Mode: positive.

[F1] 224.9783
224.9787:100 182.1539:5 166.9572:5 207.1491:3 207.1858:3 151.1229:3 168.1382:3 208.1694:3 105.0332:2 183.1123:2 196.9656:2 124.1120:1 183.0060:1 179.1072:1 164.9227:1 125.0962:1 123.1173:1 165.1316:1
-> No confident match or formula. Elutes at 86.8 min.

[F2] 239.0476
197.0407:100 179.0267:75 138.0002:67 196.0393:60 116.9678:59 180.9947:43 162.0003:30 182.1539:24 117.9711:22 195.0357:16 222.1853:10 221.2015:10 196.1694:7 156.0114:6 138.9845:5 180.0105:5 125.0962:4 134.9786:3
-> Likely inorganic or metal-containing ion. This scan alone may not settle the call. Elutes at 87.3 min.

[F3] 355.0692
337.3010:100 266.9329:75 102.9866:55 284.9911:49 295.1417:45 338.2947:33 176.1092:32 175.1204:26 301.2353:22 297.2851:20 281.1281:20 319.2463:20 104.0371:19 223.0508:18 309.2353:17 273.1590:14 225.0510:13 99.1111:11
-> Likely siloxane background ion. This scan alone may not settle the call. Elutes at 85.8 min.

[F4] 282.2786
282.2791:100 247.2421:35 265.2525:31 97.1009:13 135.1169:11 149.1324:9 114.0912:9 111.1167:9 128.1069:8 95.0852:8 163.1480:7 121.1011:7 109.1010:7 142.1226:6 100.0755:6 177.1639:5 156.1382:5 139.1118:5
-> A weak lead: FA 18:1 amide, C18H35NO, [M+H]+. Elutes at 86.8 min.
Assigned peaks: 282.2791 = precursor; 265.2525 = C18H33O+ loss of NH3; 247.2421 = C18H31+ loss of H2O + NH3; 156.1382 = C9H18NO+; 149.1324 = C11H17+; 142.1226 = C8H16NO+; 139.1118 = C9H15O+; 135.1169 = C10H15+; 128.1069 = C7H14NO+; 121.1011 = C9H13+; 114.0912 = C6H12NO+; 111.1167 = C8H15+; 109.1010 = C8H13+; 100.0755 = C5H10NO+; 97.1009 = C7H13+; 95.0852 = C7H11+

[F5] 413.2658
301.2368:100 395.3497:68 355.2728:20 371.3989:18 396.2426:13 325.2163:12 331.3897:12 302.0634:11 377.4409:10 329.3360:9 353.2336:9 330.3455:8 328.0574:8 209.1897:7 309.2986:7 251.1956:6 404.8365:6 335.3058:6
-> Ion formula probably C24H38NaO4+. This scan alone may not settle the call. Elutes at 85.8 min.

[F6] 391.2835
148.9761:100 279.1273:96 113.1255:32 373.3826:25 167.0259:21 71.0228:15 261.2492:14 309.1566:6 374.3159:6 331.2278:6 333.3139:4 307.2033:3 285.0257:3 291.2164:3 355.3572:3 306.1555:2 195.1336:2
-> Ion formula probably C24H39O4+. Much of the strong signal is not assigned to this ion. Elutes at 86.6 min.

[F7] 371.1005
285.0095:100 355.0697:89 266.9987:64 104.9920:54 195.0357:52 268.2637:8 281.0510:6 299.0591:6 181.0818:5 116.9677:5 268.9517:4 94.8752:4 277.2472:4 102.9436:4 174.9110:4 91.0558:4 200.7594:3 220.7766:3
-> Likely siloxane background ion. Elutes at 87.6 min.

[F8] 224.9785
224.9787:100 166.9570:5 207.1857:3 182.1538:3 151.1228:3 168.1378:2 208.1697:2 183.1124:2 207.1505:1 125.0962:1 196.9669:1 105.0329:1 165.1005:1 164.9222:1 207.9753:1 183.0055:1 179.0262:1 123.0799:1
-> No confident match or formula. Elutes at 85.3 min.

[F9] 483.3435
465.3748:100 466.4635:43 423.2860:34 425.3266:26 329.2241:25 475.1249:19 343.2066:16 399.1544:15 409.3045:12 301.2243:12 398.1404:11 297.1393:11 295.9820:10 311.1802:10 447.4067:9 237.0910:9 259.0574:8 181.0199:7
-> Ion formula probably C29H48NaO4+. This ion alone may not settle the call. Much of the strong signal is not assigned to this ion. Elutes at 84.6 min.

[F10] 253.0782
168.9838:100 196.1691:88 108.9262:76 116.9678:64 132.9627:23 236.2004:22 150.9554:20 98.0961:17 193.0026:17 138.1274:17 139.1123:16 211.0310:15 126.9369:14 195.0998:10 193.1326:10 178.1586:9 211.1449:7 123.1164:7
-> Losses from the precursor: C3H6 to 211.0310. Low-mass fragments fit 98.0961 C6H12N+. Elutes at 86.3 min.

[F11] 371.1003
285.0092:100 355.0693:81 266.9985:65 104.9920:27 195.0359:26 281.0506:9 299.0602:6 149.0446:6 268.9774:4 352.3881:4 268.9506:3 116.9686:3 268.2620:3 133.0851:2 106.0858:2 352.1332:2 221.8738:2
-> Likely siloxane background ion. Elutes at 85.5 min.

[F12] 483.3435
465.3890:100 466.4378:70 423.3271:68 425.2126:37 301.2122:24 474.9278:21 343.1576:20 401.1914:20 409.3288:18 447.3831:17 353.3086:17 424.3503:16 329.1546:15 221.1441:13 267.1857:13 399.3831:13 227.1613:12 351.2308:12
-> Ion formula probably C29H48NaO4+. This ion alone may not settle the call. Much of the strong signal is not assigned to this ion. Elutes at 85.7 min.

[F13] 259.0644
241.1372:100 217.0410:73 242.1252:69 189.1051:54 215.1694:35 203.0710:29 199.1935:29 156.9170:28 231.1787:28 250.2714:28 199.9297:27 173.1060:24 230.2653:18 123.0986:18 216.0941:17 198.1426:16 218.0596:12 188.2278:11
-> No confident match or formula. Elutes at 86.1 min.

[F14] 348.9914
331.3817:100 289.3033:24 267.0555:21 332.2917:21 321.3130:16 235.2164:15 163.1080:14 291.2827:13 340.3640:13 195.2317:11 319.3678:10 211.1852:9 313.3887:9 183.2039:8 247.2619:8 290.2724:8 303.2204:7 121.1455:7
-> Unknown. Elutes at 86.0 min.

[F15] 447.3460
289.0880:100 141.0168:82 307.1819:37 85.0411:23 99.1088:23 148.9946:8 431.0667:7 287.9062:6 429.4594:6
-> Ion formula probably C28H47O4+. This scan alone may not settle the call. Much of the strong signal is not assigned to this ion. Elutes at 85.5 min.

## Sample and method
Source: Homo sapiens
Instrument: LTQ Orbitrap Velos
Run details: method: lipidomics, positive mode; time: 3 hours; treatment: icMERS-CoV infection; material: Calu-3 2B4 cells
Data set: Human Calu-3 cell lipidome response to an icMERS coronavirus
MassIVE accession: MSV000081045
